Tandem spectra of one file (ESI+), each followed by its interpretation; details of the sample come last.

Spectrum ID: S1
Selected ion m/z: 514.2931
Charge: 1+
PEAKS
93.0699 | 13.0 C7H9+
95.0491 | 7.3 C6H7O+
95.0857 | 6.8 C7H11+
107.0856 | 7.6 C8H11+
109.0648 | 7.4 C7H9O+
112.1121 | 100.0 C7H14N+
119.0856 | 7.8 C9H11+
123.0805 | 7.5 C8H11O+
126.1282 | 10.3 C8H16N+
133.1011 | 6.7 C10H13+
135.0802 | 7.1 C9H11O+
164.1436 | 8.1 C11H18N+
184.0733 | 23.6 C5H15NO4P+
398.3054 | 31.9
416.3152 | 10.1 C26H42NO3+
478.2735 | 7.9
496.2824 | 82.5 C26H43NO6P+
514.2942 | 46.2 C26H45NO7P+ (precursor)
Call: Likely the lipid LPC 18:5 (C26H44NO7P, [M+H]+). A better scan would help confirm this. (p = 0.74). Retention 9.4 min.

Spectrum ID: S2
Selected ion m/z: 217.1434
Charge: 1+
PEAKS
79.0544 | 7.6 C6H7+
81.0700 | 4.5 C6H9+
83.0856 | 15.3 C6H11+
93.0699 | 7.4 C7H9+
97.1012 | 70.7 C7H13+
107.0855 | 30.5 C8H11+
125.0961 | 100.0 C8H13O+
135.0804 | 25.3 C9H11O+
153.0910 | 20.9 C9H13O2+
157.1223 | 9.5 C9H17O2+
171.1016 | 4.6 C9H15O3+
185.1171 | 7.0 C10H17O3+
203.1277 | 58.2 C10H19O4+
Call: [M+H]+ of C11H20O4, probably Dimethyl azelate, COC(=O)CCCCCCCC(=O)OC. Likely class: Fatty Acyls. (p = 0.71). Retention 9.4 min.
Possible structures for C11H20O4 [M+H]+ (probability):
  Dimethyl azelate, COC(=O)CCCCCCCC(=O)OC (71%)
  10-Methoxy-10-oxodecanoic acid, COC(=O)CCCCCCCCC(=O)O (4%)
  not listed (25%)

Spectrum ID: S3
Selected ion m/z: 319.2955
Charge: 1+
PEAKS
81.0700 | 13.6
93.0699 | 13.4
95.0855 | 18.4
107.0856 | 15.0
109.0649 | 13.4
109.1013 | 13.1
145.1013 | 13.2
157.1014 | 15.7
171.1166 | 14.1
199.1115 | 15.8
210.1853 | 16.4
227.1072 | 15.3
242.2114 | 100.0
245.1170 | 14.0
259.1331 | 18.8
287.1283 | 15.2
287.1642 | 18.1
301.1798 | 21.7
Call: Fragments with one fitting formula: 109.1013 C8H13+, 109.0649 C7H9O+, 107.0856 C8H11+, 95.0855 C7H11+, 93.0699 C7H9+, 81.0700 C6H9+. Formula: undetermined. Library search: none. Retention 9.4 min.

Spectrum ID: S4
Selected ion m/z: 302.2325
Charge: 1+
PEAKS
95.0856 | 69.0 C7H11+
107.0856 | 25.4 C8H11+
109.1012 | 48.0 C8H13+
111.0804 | 25.2 C7H11O+
119.0855 | 25.0 C9H11+
121.1012 | 23.8 C9H13+
123.0804 | 24.0 C8H11O+
133.1011 | 30.1 C10H13+
177.1275 | 32.1
183.1017 | 36.5
189.1120 | 24.3 C9H17O4+
189.1638 | 96.8 C14H21+
193.1224 | 32.3
217.1587 | 24.5 C15H21O+
229.1071 | 100.0
235.1693 | 61.3 C15H23O2+
253.1435 | 23.8
253.1797 | 74.8 C15H25O3+
Call: Likely formula C16H28O4 ([M+NH4]+, ion C16H32NO4+). (p = 0.99). Retention 9.5 min.

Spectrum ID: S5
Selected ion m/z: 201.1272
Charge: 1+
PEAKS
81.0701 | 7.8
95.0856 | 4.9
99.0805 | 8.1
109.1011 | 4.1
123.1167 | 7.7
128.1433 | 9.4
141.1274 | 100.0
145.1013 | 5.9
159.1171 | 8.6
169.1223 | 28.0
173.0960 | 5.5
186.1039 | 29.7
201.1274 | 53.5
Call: The ion is C14H17O+. Retention 9.5 min.

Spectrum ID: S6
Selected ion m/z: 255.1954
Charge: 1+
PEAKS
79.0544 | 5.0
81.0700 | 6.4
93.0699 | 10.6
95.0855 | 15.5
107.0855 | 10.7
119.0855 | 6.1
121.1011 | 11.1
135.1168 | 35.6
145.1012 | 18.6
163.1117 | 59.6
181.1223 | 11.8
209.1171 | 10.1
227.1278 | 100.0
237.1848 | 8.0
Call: The ion is C15H27O3+. Much of the strong signal is not assigned to this ion. Retention 9.5 min.

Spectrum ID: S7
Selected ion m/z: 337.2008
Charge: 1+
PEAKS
93.0700 | 52.7 C7H9+
95.0855 | 52.2 C7H11+
99.0441 | 54.8 C5H7O2+
107.0857 | 62.8 C8H11+
119.0856 | 57.9 C9H11+
133.1012 | 49.0 C10H13+
153.1387 | 96.1
157.1014 | 50.8 C12H13+
179.1054 | 50.1
203.1063 | 50.6 C13H15O2+
217.1228 | 50.0 C14H17O2+
245.1169 | 78.7
245.1539 | 59.9 C16H21O2+
259.1693 | 58.5 C17H23O2+
287.1641 | 53.0 C18H23O3+
305.1747 | 83.4 C18H25O4+
319.1905 | 51.9 C19H27O4+
337.2016 | 100.0 C19H29O5+ (precursor)
Call: Best ion formula, uncertain: C19H29O5+. (p = 0.54). Retention 9.5 min.

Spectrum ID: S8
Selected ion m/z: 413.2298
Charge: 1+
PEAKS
83.0857 | 21.4 C6H11+
89.0598 | 4.7 C4H9O2+
98.9842 | 39.3 H4O4P+
101.0961 | 21.1 C6H13O+
115.0754 | 9.6 C6H11O2+
124.9998 | 16.7 C2H6O4P+
143.0104 | 46.9 C2H8O5P+
169.0260 | 4.0 C4H10O5P+
187.0366 | 5.4 C4H12O6P+
199.0729 | 26.0 C6H16O5P+
243.0992 | 100.0 C8H20O6P+
299.1619 | 8.2 C12H28O6P+
343.1880 | 38.9 C14H32O7P+
Call: Likely formula C18H37O8P ([M+H]+, ion C18H38O8P+). Likely class: Organic phosphoric acids and derivatives. (p = 0.87). Retention 9.5 min.
Possible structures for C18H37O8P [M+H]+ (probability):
  bis(2-butoxyethyl) 2-(4-oxobutoxy)ethyl phosphate, CCCCOCCOP(=O)(OCCOCCCC)OCCOCCCC=O (7%)
  CCCCOCCOP(=O)(OCCOCCCC)OCCOCCC(C)=O (in silico) (7%)
  not listed (86%)

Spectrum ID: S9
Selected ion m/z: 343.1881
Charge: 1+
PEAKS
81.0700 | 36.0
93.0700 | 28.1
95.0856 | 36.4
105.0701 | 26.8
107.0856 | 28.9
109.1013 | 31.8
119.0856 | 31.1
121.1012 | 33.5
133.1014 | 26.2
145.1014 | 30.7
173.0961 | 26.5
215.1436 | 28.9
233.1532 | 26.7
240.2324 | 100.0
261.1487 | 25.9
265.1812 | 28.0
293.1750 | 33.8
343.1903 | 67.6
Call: Fragments with one fitting formula: 145.1014 C11H13+, 133.1014 C10H13+, 121.1012 C9H13+, 119.0856 C9H11+, 109.1013 C8H13+, 107.0856 C8H11+, 105.0701 C8H9+, 95.0856 C7H11+, 93.0700 C7H9+, 81.0700 C6H9+. Formula: undetermined. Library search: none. Retention 9.5 min.

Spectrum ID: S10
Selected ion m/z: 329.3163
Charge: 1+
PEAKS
98.9842 | 14.9
268.2636 | 100.0 C17H34NO+
329.3167 | 11.2 C19H41N2O2+ (precursor)
Call: Likely N,N-dimethyl-3-(tetradecanoylamino)propan-1-amine oxide, CCCCCCCCCCCCCC(=O)NCCC[N+](C)(C)[O-] or a close isomer (C19H40N2O2, [M+H]+). Likely class: Fatty Acyls. (p = 0.76). Retention 9.5 min.
Possible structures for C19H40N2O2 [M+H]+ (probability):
  N,N-dimethyl-3-(tetradecanoylamino)propan-1-amine oxide, CCCCCCCCCCCCCC(=O)NCCC[N+](C)(C)[O-] (76%)
  not listed (24%)

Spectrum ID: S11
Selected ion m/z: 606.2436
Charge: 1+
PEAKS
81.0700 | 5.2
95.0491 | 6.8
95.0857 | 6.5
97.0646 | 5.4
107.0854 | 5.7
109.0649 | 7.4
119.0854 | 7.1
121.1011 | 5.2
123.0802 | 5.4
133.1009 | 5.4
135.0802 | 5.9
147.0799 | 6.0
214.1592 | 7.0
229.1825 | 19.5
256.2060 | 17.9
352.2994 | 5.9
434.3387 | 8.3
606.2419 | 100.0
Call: Fragments with one fitting formula: 135.0802 C9H11O+, 133.1009 C10H13+, 123.0802 C8H11O+, 121.1011 C9H13+, 119.0854 C9H11+, 109.0649 C7H9O+, 107.0854 C8H11+, 97.0646 C6H9O+, 95.0857 C7H11+, 95.0491 C6H7O+, 81.0700 C6H9+. Formula: undetermined. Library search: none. Retention 9.6 min.

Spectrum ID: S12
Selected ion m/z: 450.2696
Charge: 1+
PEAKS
97.1012 | 22.5 C7H13+
107.0856 | 14.1 C8H11+
111.0804 | 44.2 C7H11O+
125.0597 | 12.8 C7H9O2+
125.0961 | 42.1 C8H13O+
135.0804 | 14.1 C9H11O+
143.0703 | 70.6 C7H11O3+
153.0910 | 15.2 C9H13O2+
157.0862 | 16.5 C8H13O3+
171.1012 | 11.4 C9H15O3+
175.0966 | 17.4 C8H15O4+
189.1120 | 26.9 C9H17O4+
199.0960 | 13.6 C10H15O4+
203.1275 | 32.6 C10H19O4+
227.1275 | 22.3 C12H19O4+
231.1225 | 100.0 C11H19O5+
259.1540 | 92.0 C13H23O5+
415.2336 | 53.6 C21H35O8+
Call: Best ion formula, uncertain: C21H40NO9+. Retention 9.6 min.

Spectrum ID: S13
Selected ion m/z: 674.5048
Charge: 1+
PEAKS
99.0805 | 4.6 C6H11O+
115.0754 | 14.8 C6H11O2+
117.0910 | 100.0 C6H13O2+
175.1329 | 41.8 C9H19O3+
233.1747 | 16.8 C12H25O4+
Call: [M+NH4]+ of C33H68O12, probably PPG (11), CC(O)COC(C)COC(C)COC(C)COC(C)COC(C)COC(C)COC(C)COC(C)COC(C)COC(C)CO. Likely class: Organooxygen compounds. (p = 0.71). Retention 9.6 min.
Possible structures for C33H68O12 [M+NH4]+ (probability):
  PPG (11), CC(O)COC(C)COC(C)COC(C)COC(C)COC(C)COC(C)COC(C)COC(C)COC(C)COC(C)CO (71%)
  not listed (29%)

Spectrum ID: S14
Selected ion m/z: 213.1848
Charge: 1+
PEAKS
79.0545 | 22.2 C6H7+
81.0701 | 53.4 C6H9+
83.0857 | 22.3 C6H11+
93.0699 | 49.5 C7H9+
95.0855 | 79.2 C7H11+
97.0648 | 22.2 C6H9O+
97.1012 | 29.8 C7H13+
107.0856 | 53.8 C8H11+
109.1012 | 34.2 C8H13+
121.1011 | 100.0
125.0597 | 23.2
125.0961 | 26.0 C8H13O+
135.1167 | 57.5 C10H15+
139.1118 | 30.8 C9H15O+
177.1637 | 30.2 C13H21+
181.1223 | 23.7
195.1372 | 21.1
213.1840 | 60.6 C13H25O2+ (precursor)
Call: Likely formula C13H24O2 ([M+H]+, ion C13H25O2+). (p = 0.88). Retention 9.6 min.

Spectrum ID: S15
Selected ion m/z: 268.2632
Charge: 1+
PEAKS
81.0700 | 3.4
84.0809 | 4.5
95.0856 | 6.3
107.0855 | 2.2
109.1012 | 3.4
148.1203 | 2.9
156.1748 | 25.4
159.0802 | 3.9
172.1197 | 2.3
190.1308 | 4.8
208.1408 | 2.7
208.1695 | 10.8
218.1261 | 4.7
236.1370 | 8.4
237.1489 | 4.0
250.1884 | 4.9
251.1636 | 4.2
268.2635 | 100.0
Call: Best ion formula, uncertain: C17H34NO+. A better scan would help confirm this. Retention 9.6 min.

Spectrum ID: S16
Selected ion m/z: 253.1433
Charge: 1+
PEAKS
95.0491 | 4.7 C6H7O+
137.0597 | 23.2 C8H9O2+
137.0959 | 4.7 C9H13O+
179.1066 | 100.0 C11H15O2+
221.1175 | 12.4 C13H17O3+
221.1532 | 7.7
253.1437 | 12.8 C14H21O4+ (precursor)
Call: Likely formula C14H20O4 ([M+H]+, ion C14H21O4+). (p = 0.87). Retention 9.7 min.

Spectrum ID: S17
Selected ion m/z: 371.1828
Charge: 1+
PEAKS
83.0857 | 17.2 C6H11+
98.9842 | 9.9 H4O4P+
101.0961 | 14.3 C6H13O+
124.9998 | 6.0 C2H6O4P+
138.9791 | 22.9 C2H4O5P+
171.0053 | 50.2 C3H8O6P+
215.0315 | 4.1 C5H12O7P+
268.2635 | 100.0
271.0940 | 28.1 C9H20O7P+
371.1832 | 4.0 C15H32O8P+ (precursor)
Call: Likely formula C15H31O8P ([M+H]+, ion C15H32O8P+). (p = 0.72). Retention 9.7 min.
Possible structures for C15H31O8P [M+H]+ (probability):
  CCCCOCCOP(=O)(OCCOCCCC)OCC(=O)OC (in silico) (15%)
  not listed (85%)

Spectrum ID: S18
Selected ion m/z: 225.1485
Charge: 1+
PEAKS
81.0701 | 24.6 C6H9+
95.0855 | 34.2 C7H11+
107.0855 | 19.9 C8H11+
109.1012 | 22.4 C8H13+
119.0855 | 28.2 C9H11+
121.1012 | 20.4 C9H13+
133.1011 | 27.8 C10H13+
147.1168 | 22.8 C11H15+
149.1326 | 39.4 C11H17+
161.1326 | 18.5 C12H17+
165.0699 | 100.0
166.0777 | 30.1
181.1013 | 20.0
183.1168 | 15.9
189.1639 | 23.3
193.0648 | 16.7
193.1224 | 16.9 C12H17O2+
225.1488 | 17.9 C13H21O3+ (precursor)
Call: Likely formula C13H20O3 ([M+H]+, ion C13H21O3+). (p = 0.78). Retention 9.7 min.

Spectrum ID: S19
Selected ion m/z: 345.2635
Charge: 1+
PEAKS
81.0700 | 39.1 C6H9+
85.1013 | 38.1 C6H13+
93.0700 | 27.9 C7H9+
95.0855 | 48.0 C7H11+
107.0855 | 33.9 C8H11+
109.1013 | 23.7 C8H13+
113.0961 | 46.3 C7H13O+
119.0856 | 26.3 C9H11+
121.1012 | 45.7 C9H13+
131.0856 | 21.3 C10H11+
139.1116 | 34.5 C9H15O+
147.1168 | 22.4 C11H15+
149.0960 | 24.2 C10H13O+
165.1275 | 23.9 C11H17O+
277.2161 | 100.0 C18H29O2+
278.1833 | 24.5
295.2264 | 55.1 C18H31O3+
309.2425 | 40.2 C19H33O3+
Call: Tentatively the lipid FA 18:1;O3 methyl ester (C19H36O5, [M+H]+). (p = 0.52). Retention 9.7 min.

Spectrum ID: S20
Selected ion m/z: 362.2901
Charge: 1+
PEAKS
81.0701 | 26.8 C6H9+
85.1013 | 46.9 C6H13+
93.0700 | 23.5 C7H9+
95.0856 | 35.0 C7H11+
107.0856 | 23.6 C8H11+
109.1012 | 20.8 C8H13+
113.0962 | 50.3 C7H13O+
115.0391 | 16.7 C5H7O3+
121.1012 | 37.9 C9H13+
139.1117 | 27.8 C9H15O+
147.1169 | 20.9 C11H15+
149.0961 | 23.2 C10H13O+
165.1277 | 19.1 C11H17O+
185.1173 | 21.1 C10H17O3+
277.2163 | 100.0 C18H29O2+
295.2265 | 67.2 C18H31O3+
309.2425 | 90.6 C19H33O3+
327.2524 | 23.3 C19H35O4+
Call: Tentatively the lipid FA 18:1;O3 methyl ester (C19H36O5, [M+NH4]+). (p = 0.55). Retention 9.7 min.

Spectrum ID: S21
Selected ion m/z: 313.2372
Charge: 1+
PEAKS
81.0701 | 36.1 C6H9+
83.0857 | 27.3 C6H11+
95.0855 | 49.4 C7H11+
107.0855 | 37.7 C8H11+
109.1012 | 100.0 C8H13+
119.0856 | 33.6 C9H11+
121.1012 | 40.2 C9H13+
123.0804 | 32.8 C8H11O+
123.1168 | 34.9 C9H15+
125.0961 | 26.8 C8H13O+
133.1011 | 28.0 C10H13+
135.1168 | 31.2 C10H15+
141.0910 | 31.8 C8H13O2+
149.1325 | 28.3 C11H17+
239.1436 | 53.6
255.1592 | 27.4 C14H23O4+
263.1649 | 26.9
268.2636 | 47.2
Call: Likely formula C18H32O4 ([M+H]+, ion C18H33O4+). (p = 0.84). Retention 9.8 min.

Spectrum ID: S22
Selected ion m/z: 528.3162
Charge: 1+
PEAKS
81.0701 | 41.9 C6H9+
93.0699 | 48.0 C7H9+
95.0855 | 41.0 C7H11+
105.0699 | 54.3 C8H9+
107.0855 | 43.7 C8H11+
119.0855 | 60.3 C9H11+
121.1011 | 48.7 C9H13+
131.0855 | 65.6 C10H11+
133.1011 | 58.7 C10H13+
145.1012 | 66.0 C11H13+
147.1168 | 38.7 C11H15+
159.1169 | 54.9 C12H15+
173.1325 | 64.1 C13H17+
213.1638 | 35.5 C16H21+
215.1796 | 100.0 C16H23+
229.1950 | 49.0 C17H25+
239.1794 | 62.1 C18H23+
257.1901 | 55.9 C18H25O+
Call: Best ion formula, uncertain: C27H46NO9+. (p = 0.60). Retention 9.8 min.

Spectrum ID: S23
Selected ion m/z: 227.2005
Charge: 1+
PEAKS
83.0856 | 19.9 C6H11+
93.0699 | 15.5 C7H9+
95.0855 | 25.6 C7H11+
100.1120 | 26.3
107.0855 | 17.3 C8H11+
109.1012 | 18.6 C8H13+
111.0804 | 13.3 C7H11O+
121.1011 | 30.5 C9H13+
135.1167 | 13.7
139.0753 | 70.4
149.1325 | 28.8 C11H17+
151.1481 | 13.8 C11H19+
153.0909 | 14.2
153.1273 | 10.8 C10H17O+
181.1586 | 11.2 C12H21O+
186.1852 | 11.8
191.1793 | 12.4 C14H23+
209.1530 | 100.0
Call: Likely formula C14H26O2 ([M+H]+, ion C14H27O2+). (p = 0.94). Retention 9.8 min.

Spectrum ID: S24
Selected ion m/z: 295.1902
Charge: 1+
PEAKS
149.0233 | 100.0 C8H5O3+
163.0389 | 19.6
221.0444 | 28.1
Call: Best ion formula, uncertain: C17H27O4+. (p = 0.55). Retention 9.8 min.

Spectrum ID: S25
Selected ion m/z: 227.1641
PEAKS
81.0701 | 22.0 C6H9+
83.0857 | 30.2 C6H11+
93.0700 | 21.9 C7H9+
95.0855 | 63.2 C7H11+
100.1121 | 100.0
107.0855 | 35.8 C8H11+
109.1012 | 49.3 C8H13+
121.1011 | 53.4 C9H13+
123.1168 | 24.6 C9H15+
135.1167 | 37.1 C10H15+
139.0754 | 60.4 C8H11O2+
149.1325 | 54.6 C11H17+
151.1482 | 39.0 C11H19+
153.1274 | 15.2 C10H17O+
191.1794 | 38.6
195.1384 | 14.6 C12H19O2+
209.1508 | 70.8
227.1645 | 40.7 C13H23O3+ (precursor)
Call: Likely formula C13H22O3 ([M+H]+, ion C13H23O3+). (p = 0.92). Retention 9.8 min.

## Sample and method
MS platform: Q Exactive
Material: DOM standard
Run type: standard
Title: Moorea2021 Diel PearlJam Recharge
Tags: Coral reefs, DOM
